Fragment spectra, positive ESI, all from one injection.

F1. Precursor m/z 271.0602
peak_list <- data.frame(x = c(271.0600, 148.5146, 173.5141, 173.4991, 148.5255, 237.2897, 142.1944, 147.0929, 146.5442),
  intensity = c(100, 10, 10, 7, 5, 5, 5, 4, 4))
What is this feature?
Ion formula C15H11O5+; adduct and structure open. A better scan would help confirm this. Elutes at 14.9 min.

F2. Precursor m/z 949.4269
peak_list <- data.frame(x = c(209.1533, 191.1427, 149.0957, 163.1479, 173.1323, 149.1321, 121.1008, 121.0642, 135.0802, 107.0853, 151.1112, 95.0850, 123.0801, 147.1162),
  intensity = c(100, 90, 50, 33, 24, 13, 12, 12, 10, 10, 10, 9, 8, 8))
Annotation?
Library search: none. No formula scored well. Fragments with one fitting formula: 173.1323 C13H17+, 163.1479 C12H19+, 151.1112 C10H15O+, 149.1321 C11H17+, 149.0957 C10H13O+, 147.1162 C11H15+, 135.0802 C9H11O+, 123.0801 C8H11O+, 121.1008 C9H13+, 121.0642 C8H9O+, 107.0853 C8H11+, 95.0850 C7H11+. Elutes at 9.3 min.

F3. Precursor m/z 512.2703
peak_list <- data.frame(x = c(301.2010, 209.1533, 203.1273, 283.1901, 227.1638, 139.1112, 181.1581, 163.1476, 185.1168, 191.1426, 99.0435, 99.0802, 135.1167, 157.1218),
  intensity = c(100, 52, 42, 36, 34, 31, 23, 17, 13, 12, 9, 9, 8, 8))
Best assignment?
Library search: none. No formula scored well. Fragments with one fitting formula: 163.1476 C12H19+, 157.1218 C9H17O2+, 139.1112 C9H15O+, 135.1167 C10H15+, 99.0802 C6H11O+, 99.0435 C5H7O2+. Elutes at 10.3 min.

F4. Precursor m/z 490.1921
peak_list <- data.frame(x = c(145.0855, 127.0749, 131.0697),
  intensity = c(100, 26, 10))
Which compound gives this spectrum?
Ion C21H32NO12+, likely [M+NH4]+ of C21H28O12; structure open. Elutes at 9.8 min.
Assigned peaks: m/z 145.0855 C7H13O3+; m/z 131.0697 C6H11O3+; m/z 127.0749 C7H11O2+

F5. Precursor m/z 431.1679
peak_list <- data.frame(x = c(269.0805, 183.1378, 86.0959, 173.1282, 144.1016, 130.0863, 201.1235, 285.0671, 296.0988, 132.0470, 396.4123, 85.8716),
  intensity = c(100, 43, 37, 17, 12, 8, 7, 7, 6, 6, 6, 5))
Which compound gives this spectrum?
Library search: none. No formula scored well. Fragments with one fitting formula: 173.1282 C8H17N2O2+, 144.1016 C7H14NO2+, 86.0959 C5H12N+. Commonly read as 86.0959 (leucine or isoleucine immonium), though other structures fit. Elutes at 9.3 min.

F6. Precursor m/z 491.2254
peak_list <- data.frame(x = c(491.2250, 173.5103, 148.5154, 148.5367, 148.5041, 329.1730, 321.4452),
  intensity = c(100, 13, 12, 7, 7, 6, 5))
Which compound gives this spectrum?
Ion formula C24H36NaO9+; adduct and structure open. Another ion of the same compound would help confirm this. Elutes at 10.9 min.

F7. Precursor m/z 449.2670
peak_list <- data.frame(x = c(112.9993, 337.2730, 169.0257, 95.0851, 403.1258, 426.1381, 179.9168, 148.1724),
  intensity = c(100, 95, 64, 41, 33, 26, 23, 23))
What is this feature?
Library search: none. Tentative formulas, best first: C22H42O7P+ (score 0.15, explains 63%). Fragments with one fitting formula: 95.0851 C7H11+. Elutes at 15.7 min.

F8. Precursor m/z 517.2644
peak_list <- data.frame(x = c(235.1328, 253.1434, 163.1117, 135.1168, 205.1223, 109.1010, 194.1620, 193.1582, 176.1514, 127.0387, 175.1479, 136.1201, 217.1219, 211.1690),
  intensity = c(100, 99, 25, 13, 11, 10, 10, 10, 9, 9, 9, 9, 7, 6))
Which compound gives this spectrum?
Ion formula probably C25H41O11+. Elutes at 9.6 min.
Assigned peaks: m/z 253.1434 C14H21O4+; m/z 235.1328 C14H19O3+; m/z 217.1219 C14H17O2+; m/z 211.1690 C13H23O2+; m/z 205.1223 C13H17O2+; m/z 193.1582 C13H21O+; m/z 175.1479 C13H19+; m/z 163.1117 C11H15O+; m/z 135.1168 C10H15+; m/z 127.0387 C6H7O3+; m/z 109.1010 C8H13+

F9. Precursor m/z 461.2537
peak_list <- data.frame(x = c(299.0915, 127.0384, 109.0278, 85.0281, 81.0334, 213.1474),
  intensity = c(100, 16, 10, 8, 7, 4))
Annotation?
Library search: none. No formula scored well. Fragments with one fitting formula: 127.0384 C6H7O3+, 109.0278 C6H5O2+, 85.0281 C4H5O2+, 81.0334 C5H5O+. Elutes at 10.8 min.

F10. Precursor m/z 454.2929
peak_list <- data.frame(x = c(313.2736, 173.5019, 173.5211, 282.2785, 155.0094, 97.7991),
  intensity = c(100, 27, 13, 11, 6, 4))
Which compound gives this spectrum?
A weak lead: LPE 16:0, C21H44NO7P, [M+H]+. Elutes at 15.8 min.
Assigned peaks: m/z 313.2736 C19H37O3+ (loss of C2H8NO4P); m/z 282.2785 C18H36NO+ (loss of C3H9O6P); m/z 155.0094 C3H8O5P+

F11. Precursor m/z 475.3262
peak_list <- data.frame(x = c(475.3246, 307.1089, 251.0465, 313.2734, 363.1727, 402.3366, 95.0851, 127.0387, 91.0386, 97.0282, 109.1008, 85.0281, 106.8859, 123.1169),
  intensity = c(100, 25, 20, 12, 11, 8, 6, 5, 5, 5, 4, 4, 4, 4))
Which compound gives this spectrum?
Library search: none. No formula scored well. Fragments with one fitting formula: 127.0387 C6H7O3+, 109.1008 C8H13+, 97.0282 C5H5O2+, 95.0851 C7H11+, 91.0386 C3H7O3+, 85.0281 C4H5O2+. Elutes at 15.3 min.

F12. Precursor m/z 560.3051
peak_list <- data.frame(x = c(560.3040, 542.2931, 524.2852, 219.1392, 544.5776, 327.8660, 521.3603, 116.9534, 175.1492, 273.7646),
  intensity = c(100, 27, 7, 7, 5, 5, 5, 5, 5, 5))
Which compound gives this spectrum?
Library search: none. Tentative formulas, best first: C27H46NO11+ (score 0.45, explains 33%). Losses from the precursor: H2O to 542.2931. Elutes at 11.5 min.

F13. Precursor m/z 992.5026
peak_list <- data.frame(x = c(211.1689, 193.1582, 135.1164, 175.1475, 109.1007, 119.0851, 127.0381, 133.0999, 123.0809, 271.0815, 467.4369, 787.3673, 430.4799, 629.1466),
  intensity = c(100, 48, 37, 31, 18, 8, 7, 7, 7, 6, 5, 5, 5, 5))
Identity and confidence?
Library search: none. No formula scored well. Fragments with one fitting formula: 135.1164 C10H15+, 127.0381 C6H7O3+, 119.0851 C9H11+, 109.1007 C8H13+. Elutes at 10.3 min.

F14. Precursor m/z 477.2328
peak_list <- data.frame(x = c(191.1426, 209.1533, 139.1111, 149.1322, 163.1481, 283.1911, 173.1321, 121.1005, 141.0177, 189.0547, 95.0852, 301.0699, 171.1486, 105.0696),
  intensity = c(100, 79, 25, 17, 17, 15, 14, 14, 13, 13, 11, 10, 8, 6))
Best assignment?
Ion formula probably C22H37O11+. Elutes at 9.9 min.
Assigned peaks: m/z 209.1533 C13H21O2+; m/z 191.1426 C13H19O+; m/z 189.0547 C11H9O3+; m/z 173.1321 C13H17+; m/z 163.1481 C12H19+; m/z 149.1322 C11H17+; m/z 141.0177 C6H5O4+; m/z 139.1111 C9H15O+; m/z 121.1005 C9H13+; m/z 105.0696 C8H9+; m/z 95.0852 C7H11+

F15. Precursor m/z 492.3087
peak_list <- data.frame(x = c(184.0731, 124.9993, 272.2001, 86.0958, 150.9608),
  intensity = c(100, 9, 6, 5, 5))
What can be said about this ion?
Probably LPC 16:2, C24H46NO7P, as [M+H]+. Elutes at 13.6 min.
Assigned peaks: m/z 184.0731 C5H15NO4P+; m/z 124.9993 C2H6O4P+; m/z 86.0958 C5H12N+

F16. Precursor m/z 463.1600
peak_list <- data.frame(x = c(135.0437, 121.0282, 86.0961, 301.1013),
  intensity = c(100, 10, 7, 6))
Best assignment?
Ion formula probably C23H27O10+. Elutes at 10.5 min.
Assigned peaks: m/z 135.0437 C8H7O2+; m/z 121.0282 C7H5O2+

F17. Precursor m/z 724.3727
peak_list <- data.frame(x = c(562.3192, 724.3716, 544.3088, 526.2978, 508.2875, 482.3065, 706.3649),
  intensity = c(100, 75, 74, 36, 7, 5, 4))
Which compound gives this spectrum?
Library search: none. Tentative formulas, best first: C31H59NNaO16+ (score 0.44, explains 73%). Losses from the precursor: C6H10O5 to 562.3192. Elutes at 10.5 min.

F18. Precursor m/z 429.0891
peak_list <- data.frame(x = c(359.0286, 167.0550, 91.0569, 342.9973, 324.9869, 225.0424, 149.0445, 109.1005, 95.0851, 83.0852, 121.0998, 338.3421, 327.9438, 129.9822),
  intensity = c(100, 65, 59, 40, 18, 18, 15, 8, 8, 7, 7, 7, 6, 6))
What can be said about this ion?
Reads as siloxane background ion. Elutes at 15.1 min.

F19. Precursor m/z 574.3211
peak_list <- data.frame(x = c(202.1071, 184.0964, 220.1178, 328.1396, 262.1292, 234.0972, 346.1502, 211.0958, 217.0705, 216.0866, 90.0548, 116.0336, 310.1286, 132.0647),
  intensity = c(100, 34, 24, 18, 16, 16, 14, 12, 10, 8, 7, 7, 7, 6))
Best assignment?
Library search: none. No formula scored well. Fragments with one fitting formula: 132.0647 C5H10NO3+, 116.0336 C4H6NO3+, 90.0548 C3H8NO2+. Elutes at 10.3 min.

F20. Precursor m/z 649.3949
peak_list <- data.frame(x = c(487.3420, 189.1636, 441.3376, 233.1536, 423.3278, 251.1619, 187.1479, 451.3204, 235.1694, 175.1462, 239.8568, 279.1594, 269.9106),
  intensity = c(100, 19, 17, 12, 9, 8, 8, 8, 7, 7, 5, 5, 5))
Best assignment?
Ion C36H57O10+, likely [M+H]+ of C36H56O10; structure open. Elutes at 10.9 min.

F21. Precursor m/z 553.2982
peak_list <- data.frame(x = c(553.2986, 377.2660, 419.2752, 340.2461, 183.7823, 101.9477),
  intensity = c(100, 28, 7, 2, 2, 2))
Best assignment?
Ion formula probably C27H46NaO10+. Elutes at 16.0 min.
Assigned peaks: m/z 553.2986 C27H46NaO10+ precursor; m/z 419.2752 C23H40NaO5+ (loss of C4H6O5); m/z 377.2660 C21H38NaO4+ (loss of C6H8O6)

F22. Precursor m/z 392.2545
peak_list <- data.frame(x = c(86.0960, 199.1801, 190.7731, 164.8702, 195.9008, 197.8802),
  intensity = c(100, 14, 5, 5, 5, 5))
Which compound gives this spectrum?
Ion C21H34N3O4+, likely [M+H]+ of C21H33N3O4; structure open. Elutes at 9.6 min.
Structure candidates for C21H33N3O4 [M+H]+, most likely first: Ile-Ile-Phe, CCC(C)C(N)C(=O)NC(C(=O)NC(Cc1ccccc1)C(=O)O)C(C)CC, p=0.14; Leu-Ile-Phe, CCC(C)C(NC(=O)C(N)CC(C)C)C(=O)NC(Cc1ccccc1)C(=O)O, p=0.09; Ile-Leu-Phe, CCC(C)C(N)C(=O)NC(CC(C)C)C(=O)NC(Cc1ccccc1)C(=O)O, p=0.08; Leu-Leu-Phe, CC(C)CC(N)C(=O)NC(CC(C)C)C(=O)NC(Cc1ccccc1)C(=O)O, p=0.06; something else, p=0.63
Assigned peaks: m/z 199.1801 C11H23N2O+ (loss of C10H11NO3); m/z 86.0960 C5H12N+

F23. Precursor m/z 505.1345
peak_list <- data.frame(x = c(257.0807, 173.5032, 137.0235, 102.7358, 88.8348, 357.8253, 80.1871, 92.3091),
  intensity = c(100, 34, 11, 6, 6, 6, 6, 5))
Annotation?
Ion formula probably C24H25O12+. Elutes at 10.8 min.
Structure candidates for C24H24O12 [M+H]+, most likely first: O=C(O)CC(=O)OCC1OC(Oc2ccc3c(c2)OCC(c2ccc(O)cc2)C3=O)C(O)C(O)C1O, p=0.13; O=C(O)CC(=O)OCC1OC(Oc2ccc(C3CC(=O)c4ccc(O)cc4O3)cc2)C(O)C(O)C1O, p=0.05; something else, p=0.82
Assigned peaks: m/z 257.0807 C15H13O4+; m/z 137.0235 C7H5O3+

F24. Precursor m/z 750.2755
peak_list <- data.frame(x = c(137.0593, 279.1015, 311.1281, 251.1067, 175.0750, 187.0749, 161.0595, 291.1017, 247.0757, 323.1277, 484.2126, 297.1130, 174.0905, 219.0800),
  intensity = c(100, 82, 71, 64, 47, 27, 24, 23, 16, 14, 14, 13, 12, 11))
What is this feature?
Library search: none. No formula scored well. Fragments with one fitting formula: 137.0593 C8H9O2+. Elutes at 10.0 min.

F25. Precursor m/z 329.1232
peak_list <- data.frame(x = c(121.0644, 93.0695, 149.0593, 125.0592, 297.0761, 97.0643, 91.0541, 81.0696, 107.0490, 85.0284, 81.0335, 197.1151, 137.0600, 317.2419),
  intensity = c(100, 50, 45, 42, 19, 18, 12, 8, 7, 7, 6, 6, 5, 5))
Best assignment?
Tentatively aucubin, OCC1=CC(O)C2C=COC(OC3OC(CO)C(O)C(O)C3O)C12 or a related isomer (C15H22O9, [M+H-H2O]+). Class: Prenol lipids. Elutes at 9.8 min.
Structure candidates for C15H22O9 [M+H-H2O]+, most likely first: aucubin, OCC1=CC(O)C2C=COC(OC3OC(CO)C(O)C(O)C3O)C12, p=0.55; something else, p=0.45
Assigned peaks: m/z 149.0593 C9H9O2+ (loss of C6H12O6); m/z 137.0600 C8H9O2+ (loss of C7H12O6); m/z 125.0592 C7H9O2+; m/z 121.0644 C8H9O+; m/z 107.0490 C7H7O+; m/z 97.0643 C6H9O+; m/z 93.0695 C7H9+; m/z 91.0541 C7H7+; m/z 85.0284 C4H5O2+; m/z 81.0696 C6H9+; m/z 81.0335 C5H5O+

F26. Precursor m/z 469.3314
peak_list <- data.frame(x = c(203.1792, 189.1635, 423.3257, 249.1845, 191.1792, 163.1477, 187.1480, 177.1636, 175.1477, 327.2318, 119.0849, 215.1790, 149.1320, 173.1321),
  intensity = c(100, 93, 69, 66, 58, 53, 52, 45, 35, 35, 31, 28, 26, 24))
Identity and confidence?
Ion C30H45O4+, likely [M+H]+ of C30H44O4; structure open. Class: Prenol lipids. Elutes at 14.2 min.
Assigned peaks: m/z 249.1845 C16H25O2+; m/z 215.1790 C16H23+; m/z 203.1792 C15H23+; m/z 191.1792 C14H23+; m/z 189.1635 C14H21+; m/z 187.1480 C14H19+; m/z 177.1636 C13H21+; m/z 175.1477 C13H19+; m/z 173.1321 C13H17+; m/z 163.1477 C12H19+; m/z 149.1320 C11H17+; m/z 119.0849 C9H11+

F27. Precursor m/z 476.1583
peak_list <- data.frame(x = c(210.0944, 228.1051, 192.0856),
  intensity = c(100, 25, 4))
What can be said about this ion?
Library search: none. Tentative formulas, best first: C20H30NO10S+ (score 0.27, explains 100%). Elutes at 11.0 min.

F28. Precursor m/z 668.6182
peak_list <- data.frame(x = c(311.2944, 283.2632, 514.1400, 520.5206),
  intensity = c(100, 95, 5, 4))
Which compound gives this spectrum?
Ion formula probably C41H82NO5+. Elutes at 16.7 min.

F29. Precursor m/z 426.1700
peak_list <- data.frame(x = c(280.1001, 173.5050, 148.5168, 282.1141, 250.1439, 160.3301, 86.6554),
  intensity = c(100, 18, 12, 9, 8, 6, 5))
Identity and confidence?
Ion formula probably C19H28N3O6S+. Elutes at 11.2 min.
Structure candidates for C19H27N3O6S [M+H]+, most likely first: NC(CCC(=O)NC(CSCCCc1ccccc1)C(=O)NCC(=O)O)C(=O)O, p=0.18; something else, p=0.82
Assigned peaks: m/z 282.1141 C14H20NO3S+ (loss of C5H8N2O3); m/z 280.1001 C14H18NO3S+ (loss of C5H10N2O3); m/z 250.1439 C14H20NO3+ (loss of C5H8N2O3S)

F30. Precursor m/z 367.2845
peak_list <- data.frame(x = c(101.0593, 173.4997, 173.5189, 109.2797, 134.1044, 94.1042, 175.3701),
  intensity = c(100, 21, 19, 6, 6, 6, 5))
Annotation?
Ion C22H39O4+, likely [M+H]+ of C22H38O4; structure open. Elutes at 12.3 min.
Assigned peaks: m/z 101.0593 C5H9O2+

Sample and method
Organism or sample type: Sorghum bicolor
MS platform: Orbitrap Fusion
Study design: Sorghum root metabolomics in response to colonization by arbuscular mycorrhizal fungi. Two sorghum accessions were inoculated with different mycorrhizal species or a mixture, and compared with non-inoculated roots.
Run details: strain: accession PI29; method: HSS T3 reversed-phase LC, positive ESI, Orbitrap Fusion; material: root
Data set: Sorghum Root Metabolomics
